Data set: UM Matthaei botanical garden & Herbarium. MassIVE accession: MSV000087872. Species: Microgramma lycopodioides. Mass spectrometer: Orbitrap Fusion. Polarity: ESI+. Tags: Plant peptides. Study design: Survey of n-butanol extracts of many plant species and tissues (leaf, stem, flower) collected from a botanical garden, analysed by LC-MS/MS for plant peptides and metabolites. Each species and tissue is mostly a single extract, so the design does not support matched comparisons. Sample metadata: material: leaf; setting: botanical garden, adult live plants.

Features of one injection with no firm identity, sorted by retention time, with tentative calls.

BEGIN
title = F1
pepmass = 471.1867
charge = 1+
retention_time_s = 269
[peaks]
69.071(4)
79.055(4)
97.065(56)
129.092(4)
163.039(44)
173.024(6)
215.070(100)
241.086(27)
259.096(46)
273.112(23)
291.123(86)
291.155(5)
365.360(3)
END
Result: Tentative composition C22H31O11+. Estimated probability 0.78.

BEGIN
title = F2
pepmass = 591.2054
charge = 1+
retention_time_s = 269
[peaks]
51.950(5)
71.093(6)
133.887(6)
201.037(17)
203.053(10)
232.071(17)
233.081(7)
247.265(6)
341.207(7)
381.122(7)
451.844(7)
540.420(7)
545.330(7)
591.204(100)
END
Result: Tentative composition C27H36NaO13+. Estimated probability 0.79.

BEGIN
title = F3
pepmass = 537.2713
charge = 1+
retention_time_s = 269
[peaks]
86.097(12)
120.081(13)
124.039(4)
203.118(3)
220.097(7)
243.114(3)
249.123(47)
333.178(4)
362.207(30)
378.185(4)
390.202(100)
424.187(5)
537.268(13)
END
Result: C29H37N4O6+; most likely C29H36N4O6 as [M+H]+. No structure assigned. Class: Carboxylic acids and derivatives. Estimated probability 0.83.

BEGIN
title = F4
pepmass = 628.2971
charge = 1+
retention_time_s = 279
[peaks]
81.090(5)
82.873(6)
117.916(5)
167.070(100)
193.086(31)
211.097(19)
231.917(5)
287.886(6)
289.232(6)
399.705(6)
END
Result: Tentative composition C30H46NO13+. Estimated probability 0.64.

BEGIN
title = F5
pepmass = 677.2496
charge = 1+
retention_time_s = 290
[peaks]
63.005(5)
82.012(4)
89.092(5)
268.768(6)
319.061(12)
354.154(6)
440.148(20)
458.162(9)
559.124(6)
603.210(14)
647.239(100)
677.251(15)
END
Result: Ranked ion formulas (unconfirmed): C39H37N2O9+ (score 0.13, explains 77%). Precursor loses CH2O to 647.239.

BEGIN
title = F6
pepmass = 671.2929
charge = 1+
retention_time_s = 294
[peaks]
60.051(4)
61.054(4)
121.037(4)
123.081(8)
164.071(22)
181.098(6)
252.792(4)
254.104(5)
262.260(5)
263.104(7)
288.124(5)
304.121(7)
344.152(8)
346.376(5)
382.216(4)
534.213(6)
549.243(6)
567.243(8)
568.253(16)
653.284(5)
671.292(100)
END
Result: Ranked ion formulas (unconfirmed): C33H43N4O11+ (score 0.15, explains 80%). Precursor loses H2O to 653.284. Small ions: 123.081 C8H11O+.

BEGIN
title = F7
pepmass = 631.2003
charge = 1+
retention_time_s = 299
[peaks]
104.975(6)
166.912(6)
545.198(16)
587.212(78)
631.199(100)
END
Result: Tentative composition C29H36NaO14+. Estimated probability 0.87.

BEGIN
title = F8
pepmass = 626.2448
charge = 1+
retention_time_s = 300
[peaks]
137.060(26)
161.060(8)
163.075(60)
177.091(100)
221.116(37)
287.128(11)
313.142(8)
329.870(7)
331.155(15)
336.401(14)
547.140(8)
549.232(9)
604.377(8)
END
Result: C29H40NO14+; most likely C29H36O14 as [M+NH4]+. No structure assigned. Estimated probability 0.88.
Chance of each structure for C29H36O14 [M+NH4]+: COc1cc(C2Oc3c(OC)cc(CCCO)cc3C2COC2OC(COC(=O)CC(=O)O)C(O)C(O)C2O)ccc1O (in silico): 0.19 | none of these: 0.81

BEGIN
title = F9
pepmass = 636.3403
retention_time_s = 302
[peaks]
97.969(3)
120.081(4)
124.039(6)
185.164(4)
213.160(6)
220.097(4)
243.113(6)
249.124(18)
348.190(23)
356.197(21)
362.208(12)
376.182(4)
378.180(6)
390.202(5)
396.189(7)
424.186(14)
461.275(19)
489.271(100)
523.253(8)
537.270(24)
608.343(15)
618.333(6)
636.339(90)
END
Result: Tentative composition C34H46N5O7+. Estimated probability 0.82.
Chance of each structure for C34H45N5O7 [M+H]+: CC(C)CC1NC(=O)C(Cc2ccc(O)cc2)NC(=O)C2CC(O)CN2C(=O)C(Cc2ccccc2)NC(=O)C(C(C)C)NC1=O (in silico): 0.09 | CC(C)CC(C(=O)O)N1CCC=CCCNC(Cc2ccc(O)cc2)C(=O)NCC(=O)NCC(=O)NC(Cc2ccccc2)C1=O: 0.04 | none of these: 0.87

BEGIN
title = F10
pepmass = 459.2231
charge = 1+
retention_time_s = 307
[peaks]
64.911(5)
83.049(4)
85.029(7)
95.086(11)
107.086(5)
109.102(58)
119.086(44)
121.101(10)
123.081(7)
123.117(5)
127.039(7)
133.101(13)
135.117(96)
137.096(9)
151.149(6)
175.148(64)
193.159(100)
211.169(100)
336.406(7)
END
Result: Tentatively CC1=CC(=O)CC(C)(C)C1CCC(C)OC1OC(COC(=O)CC(=O)O)C(O)C(O)C1O or a related isomer (C22H34O10, [M+H]+). Class: Fatty Acyls. Estimated probability 0.70.
Chance of each structure for C22H34O10 [M+H]+: CC1=CC(=O)CC(C)(C)C1CCC(C)OC1OC(COC(=O)CC(=O)O)C(O)C(O)C1O: 0.70 | none of these: 0.30

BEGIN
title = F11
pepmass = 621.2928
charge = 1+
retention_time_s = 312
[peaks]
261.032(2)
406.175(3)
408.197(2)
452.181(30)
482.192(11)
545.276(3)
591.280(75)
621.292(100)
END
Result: Tentative composition C32H45O12+. A better scan would help confirm this. Estimated probability 0.59.

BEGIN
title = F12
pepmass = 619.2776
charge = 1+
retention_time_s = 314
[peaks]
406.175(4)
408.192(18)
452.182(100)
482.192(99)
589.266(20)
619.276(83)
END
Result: C33H39N4O8+; most likely C33H38N4O8 as [M+H]+. No structure assigned. Estimated probability 0.75.

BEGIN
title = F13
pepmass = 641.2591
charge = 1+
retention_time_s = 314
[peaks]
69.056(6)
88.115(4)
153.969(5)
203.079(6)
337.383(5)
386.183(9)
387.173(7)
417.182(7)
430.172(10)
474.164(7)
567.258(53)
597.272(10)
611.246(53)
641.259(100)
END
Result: Tentative composition C32H42NaO12+. A better scan would help confirm this. Estimated probability 0.73.

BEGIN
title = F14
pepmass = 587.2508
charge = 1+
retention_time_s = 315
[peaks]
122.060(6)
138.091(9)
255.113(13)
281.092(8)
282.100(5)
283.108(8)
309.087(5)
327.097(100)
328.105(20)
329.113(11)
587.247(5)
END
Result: C32H35N4O7+; most likely C32H34N4O7 as [M+H]+. No structure assigned. Estimated probability 0.86.

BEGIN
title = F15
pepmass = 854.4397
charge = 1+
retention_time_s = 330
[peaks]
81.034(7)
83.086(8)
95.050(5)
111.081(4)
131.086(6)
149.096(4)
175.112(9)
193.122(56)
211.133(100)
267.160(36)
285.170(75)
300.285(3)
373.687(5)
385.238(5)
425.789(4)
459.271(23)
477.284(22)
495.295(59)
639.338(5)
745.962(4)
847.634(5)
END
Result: Tentative composition C39H68NO19+. Estimated probability 0.68.

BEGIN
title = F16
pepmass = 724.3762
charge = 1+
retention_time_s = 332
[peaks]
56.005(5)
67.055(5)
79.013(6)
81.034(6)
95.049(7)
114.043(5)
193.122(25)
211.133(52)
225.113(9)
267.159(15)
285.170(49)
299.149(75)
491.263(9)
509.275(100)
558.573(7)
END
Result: The ion is C33H58NO16+. Estimated probability 0.94.

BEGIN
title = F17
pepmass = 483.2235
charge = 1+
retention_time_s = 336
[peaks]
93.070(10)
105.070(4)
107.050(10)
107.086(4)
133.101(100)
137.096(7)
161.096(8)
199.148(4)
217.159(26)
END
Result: Tentative composition C24H35O10+. Class: Prenol lipids. A better scan would help confirm this. Estimated probability 0.89.

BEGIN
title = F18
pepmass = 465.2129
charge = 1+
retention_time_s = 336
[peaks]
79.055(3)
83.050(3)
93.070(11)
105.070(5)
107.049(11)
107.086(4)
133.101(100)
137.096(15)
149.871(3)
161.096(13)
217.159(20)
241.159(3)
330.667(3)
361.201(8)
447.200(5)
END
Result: Tentative composition C24H33O9+. Another ion of the same compound would help confirm this. Estimated probability 0.59.

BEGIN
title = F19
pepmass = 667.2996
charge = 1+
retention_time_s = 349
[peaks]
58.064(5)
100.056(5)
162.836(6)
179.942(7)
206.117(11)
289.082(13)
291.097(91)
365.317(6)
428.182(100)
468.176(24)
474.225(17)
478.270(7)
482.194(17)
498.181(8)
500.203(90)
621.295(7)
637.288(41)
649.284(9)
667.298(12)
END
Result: Ranked ion formulas (unconfirmed): C37H44N2NaO8+ (score 0.21, explains 84%). Precursor loses CH2O to 637.288.
